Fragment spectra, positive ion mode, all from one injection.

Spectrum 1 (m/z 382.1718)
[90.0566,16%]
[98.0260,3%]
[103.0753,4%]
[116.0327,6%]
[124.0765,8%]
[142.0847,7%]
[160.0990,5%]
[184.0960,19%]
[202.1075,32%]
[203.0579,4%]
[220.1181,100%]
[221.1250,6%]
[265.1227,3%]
[M+H]+ of C15H27NO10; a weak lead is CC(C)(COC1OC(CO)C(O)C(O)C1O)C(O)C(=O)NCCC(=O)O or something close to it. Class: Fatty Acyls. Estimated probability 0.57. RT = 43 s.
Structure candidates for C15H27NO10 [M+H]+, most likely first: 0.24 CC(C)(COC1OC(CO)C(O)C(O)C1O)C(O)C(=O)NCCC(=O)O | 0.76 not listed
Assigned peaks: 124.0765 = C7H10NO+ | 202.1075 = C9H16NO4+ | 220.1181 = C9H18NO5+

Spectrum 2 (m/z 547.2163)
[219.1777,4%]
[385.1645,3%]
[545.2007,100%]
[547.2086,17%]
Ion formula probably C26H36NaO11+. RT = 220 s

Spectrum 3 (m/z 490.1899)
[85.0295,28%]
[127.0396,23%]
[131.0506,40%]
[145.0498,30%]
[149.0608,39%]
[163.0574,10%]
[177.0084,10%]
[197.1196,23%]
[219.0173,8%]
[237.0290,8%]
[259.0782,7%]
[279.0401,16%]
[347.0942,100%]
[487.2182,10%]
Likely formula C21H28O12 ([M+NH4]+, ion C21H32NO12+). Another ion of the same compound would help confirm this. Estimated probability 0.77. RT = 207 s.
Assigned peaks: 85.0295 = C4H5O2+ | 127.0396 = C6H7O3+ | 131.0506 = C9H7O+ | 145.0498 = C6H9O4+ | 149.0608 = C9H9O2+

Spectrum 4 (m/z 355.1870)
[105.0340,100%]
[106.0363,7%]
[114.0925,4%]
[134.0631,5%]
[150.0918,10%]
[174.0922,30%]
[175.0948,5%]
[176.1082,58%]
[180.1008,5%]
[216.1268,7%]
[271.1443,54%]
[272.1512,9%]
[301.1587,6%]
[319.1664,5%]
Ranked ion formulas (unconfirmed): C17H27N2O6+ (score 0.73, explains 84%). If right, neutral C17H26N2O6, [M+H]+. Assuming C17H27N2O6+: main product ions: 319.1664 C17H23N2O4+, 272.1512 C13H22NO5+, 271.1443 C16H19N2O2+, 176.1082 C11H14NO+, 174.0922 C11H12NO+, 150.0918 C9H12NO+, 114.0925 C6H12NO+, 105.0340 C7H5O+. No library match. RT = 52 s

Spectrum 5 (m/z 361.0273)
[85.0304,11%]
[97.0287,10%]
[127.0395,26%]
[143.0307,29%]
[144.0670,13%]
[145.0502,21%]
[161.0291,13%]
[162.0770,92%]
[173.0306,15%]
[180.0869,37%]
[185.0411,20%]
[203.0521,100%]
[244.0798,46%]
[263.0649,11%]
Fragments with one fitting formula: 144.0670 C6H10NO3+. No formula scored well. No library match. RT = 14 s

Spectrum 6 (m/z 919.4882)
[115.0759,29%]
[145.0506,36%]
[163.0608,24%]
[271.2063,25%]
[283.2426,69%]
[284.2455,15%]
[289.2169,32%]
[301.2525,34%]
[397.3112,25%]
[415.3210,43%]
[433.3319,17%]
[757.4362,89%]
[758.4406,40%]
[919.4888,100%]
Neutral losses: C6H10O5 to 757.4362. No formula scored well. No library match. RT = 235 s

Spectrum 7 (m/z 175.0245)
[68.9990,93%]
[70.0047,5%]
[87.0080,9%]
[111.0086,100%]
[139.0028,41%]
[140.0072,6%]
The ion is C6H7O6+. Class: Carboxylic acids and derivatives. Estimated probability 1.00. RT = 19 s.
Structure candidates, most likely first: 0.30 Citric acid, O=C(O)CC(O)(CC(=O)O)C(=O)O as [M+H-H2O]+ | 0.11 Aconitic acid, O=C(O)C=C(CC(=O)O)C(=O)O as [M+H]+ | 0.05 3,4-dihydroxyhexa-2,4-dienedioic acid, O=C(O)C=C(O)C(O)=CC(=O)O as [M+H]+ | 0.54 not listed
Assigned peaks: 87.0080 = C3H3O3+ (loss of C3H4O3) | 111.0086 = C5H3O3+ (loss of CH2O2 + H2O)

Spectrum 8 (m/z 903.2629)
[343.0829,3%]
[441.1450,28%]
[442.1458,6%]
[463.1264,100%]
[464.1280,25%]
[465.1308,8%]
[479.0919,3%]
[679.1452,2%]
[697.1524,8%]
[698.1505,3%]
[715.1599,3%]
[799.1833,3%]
Ion formula probably C36H48N8NaO14S2+. Another ion of the same compound would help confirm this. Estimated probability 0.64. RT = 69 s

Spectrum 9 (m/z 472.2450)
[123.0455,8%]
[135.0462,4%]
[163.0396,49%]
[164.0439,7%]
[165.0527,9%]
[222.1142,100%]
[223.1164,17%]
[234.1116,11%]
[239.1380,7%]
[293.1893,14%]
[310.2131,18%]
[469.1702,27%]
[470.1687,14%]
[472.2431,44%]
[M+H]+ of C25H33N3O6; best candidate, uncertain: O=C(C=Cc1ccc(O)c(O)c1)NCCCCNCCCNC(=O)CCc1ccc(O)c(O)c1. Class: Phenols. Estimated probability 0.60. RT = 201 s.
Structure candidates for C25H33N3O6 [M+H]+, most likely first: 0.60 O=C(C=Cc1ccc(O)c(O)c1)NCCCCNCCCNC(=O)CCc1ccc(O)c(O)c1 | 0.40 not listed
Assigned peaks: 123.0455 = C7H7O2+ | 163.0396 = C9H7O3+ | 222.1142 = C12H16NO3+ | 293.1893 = C19H23N3+• | 310.2131 = C16H28N3O3+ | 472.2431 = precursor

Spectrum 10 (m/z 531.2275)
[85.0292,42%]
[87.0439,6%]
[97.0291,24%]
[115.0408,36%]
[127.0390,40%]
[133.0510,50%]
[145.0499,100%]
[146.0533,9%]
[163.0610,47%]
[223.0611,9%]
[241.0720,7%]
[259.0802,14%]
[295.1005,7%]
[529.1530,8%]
Ion formula probably C21H39O15+. Another ion of the same compound would help confirm this. Estimated probability 0.75. RT = 139 s.
Assigned peaks: 85.0292 = C4H5O2+ | 87.0439 = C4H7O2+ | 97.0291 = C5H5O2+ | 127.0390 = C6H7O3+ | 133.0510 = C5H9O4+ | 145.0499 = C6H9O4+ | 163.0610 = C6H11O5+ | 223.0611 = C11H11O5+ | 241.0720 = C11H13O6+

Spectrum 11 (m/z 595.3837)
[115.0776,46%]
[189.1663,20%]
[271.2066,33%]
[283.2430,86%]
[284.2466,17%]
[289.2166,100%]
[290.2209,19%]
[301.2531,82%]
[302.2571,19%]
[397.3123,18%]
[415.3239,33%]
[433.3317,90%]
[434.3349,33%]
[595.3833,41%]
Neutral losses: C6H10O5 to 433.3317. No formula scored well. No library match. RT = 235 s

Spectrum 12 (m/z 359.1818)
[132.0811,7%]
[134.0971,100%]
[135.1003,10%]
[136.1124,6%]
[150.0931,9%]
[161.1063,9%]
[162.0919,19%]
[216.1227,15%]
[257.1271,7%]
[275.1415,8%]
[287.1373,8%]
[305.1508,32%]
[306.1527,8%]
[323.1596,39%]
Likely formula C16H26N2O7 ([M+H]+, ion C16H27N2O7+). Estimated probability 0.83. RT = 36 s.
Structure candidates for C16H26N2O7 [M+H]+, most likely first: 0.15 O=Cc1ccc(CO)n1CCCCNCC(=O)C(O)C(O)C(O)CO (in silico) | 0.85 not listed
Assigned peaks: 132.0811 = C9H10N+ | 134.0971 = C9H12N+ | 136.1124 = C9H14N+ | 150.0931 = C9H12NO+ | 162.0919 = C10H12NO+ | 275.1415 = C15H19N2O3+ (loss of CH8O4) | 305.1508 = C16H21N2O4+ (loss of 3 H2O)

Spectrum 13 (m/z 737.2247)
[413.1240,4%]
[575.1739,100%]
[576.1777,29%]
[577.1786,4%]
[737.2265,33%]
Likely formula C32H42O18 ([M+Na]+, ion C32H42NaO18+). Estimated probability 0.81. RT = 182 s.
Assigned peaks: 413.1240 = C20H22NaO8+ | 575.1739 = C26H32NaO13+ | 737.2265 = precursor

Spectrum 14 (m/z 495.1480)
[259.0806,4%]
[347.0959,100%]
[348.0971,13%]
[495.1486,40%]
[M+Na]+ of C21H28O12; a weak lead is 1-O-Cinnamoyl-gentiobiose, O=C(C=Cc1ccccc1)OC1OC(COC2OC(CO)C(O)C(O)C2O)C(O)C(O)C1O or something close to it. Class: Cinnamic acids and derivatives. Estimated probability 0.64. RT = 208 s.
Structure candidates for C21H28O12 [M+Na]+, most likely first: 0.64 1-O-Cinnamoyl-gentiobiose, O=C(C=Cc1ccccc1)OC1OC(COC2OC(CO)C(O)C(O)C2O)C(O)C(O)C1O | 0.36 not listed
Assigned peaks: 259.0806 = C9H16NaO7+ | 347.0959 = C12H20NaO10+ | 495.1486 = precursor

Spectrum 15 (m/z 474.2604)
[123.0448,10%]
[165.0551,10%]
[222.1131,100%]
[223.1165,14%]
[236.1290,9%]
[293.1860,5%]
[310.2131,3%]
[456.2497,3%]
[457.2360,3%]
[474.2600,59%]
[M+H]+ of C25H35N3O6, probably Di-dihydrocaffeoyl spermidine, O=C(CCc1ccc(O)c(O)c1)NCCCCNCCCNC(=O)CCc1ccc(O)c(O)c1. Class: Phenols. Estimated probability 0.81. RT = 190 s.
Structure candidates for C25H35N3O6 [M+H]+, most likely first: 0.81 Di-dihydrocaffeoyl spermidine, O=C(CCc1ccc(O)c(O)c1)NCCCCNCCCNC(=O)CCc1ccc(O)c(O)c1 | 0.06 NCCCCN(CCCNC(=O)CCc1ccc(O)c(O)c1)C(=O)CCc1ccc(O)c(O)c1 | 0.03 NCCCNCCCCN(C(=O)CCc1ccc(O)c(O)c1)C(=O)CCc1ccc(O)c(O)c1 | 0.03 NCCCN(CCCCNC(=O)CCc1ccc(O)c(O)c1)C(=O)CCc1ccc(O)c(O)c1 | 0.07 not listed
Assigned peaks: 123.0448 = C7H7O2+ | 165.0551 = C9H9O3+ | 222.1131 = C12H16NO3+ | 236.1290 = C13H18NO3+ | 474.2600 = precursor

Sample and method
Source given for the study: food metagenome
MS platform: maXis
Material: Physalis dried
Method: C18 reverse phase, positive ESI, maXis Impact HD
Extract: ethanol-water (19:1)
Food source: plant
Project: GFOP - Food - Italy - Italy plate2
